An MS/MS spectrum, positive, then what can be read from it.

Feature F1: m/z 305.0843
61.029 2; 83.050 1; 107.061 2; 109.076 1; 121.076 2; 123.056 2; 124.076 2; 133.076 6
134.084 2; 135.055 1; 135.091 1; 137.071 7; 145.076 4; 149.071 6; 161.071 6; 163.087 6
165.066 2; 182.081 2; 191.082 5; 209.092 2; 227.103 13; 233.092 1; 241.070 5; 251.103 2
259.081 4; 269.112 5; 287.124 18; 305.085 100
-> Low-mass fragments fit 149.071 C8H9N2O+, 137.071 C7H9N2O+, 124.076 C7H10NO+, 123.056 C6H7N2O+, 121.076 C7H9N2+, 109.076 C6H9N2+, 107.061 C6H7N2+, 83.050 C5H7O+, 61.029 C2H5O2+. Observed at 1.5 min.

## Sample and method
Sample origin: Camellia sinensis
Acquired on: Thermo Q-Exactive Focus
This injection: time: 1 years storage; treatment: Kangzhuan brick tea; factory: Sichuan Ya 'an Tea Factory Co. Ltd; material: dark tea leaves
Title: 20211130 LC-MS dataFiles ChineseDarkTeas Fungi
Tags: Chinese dark teas, fungi
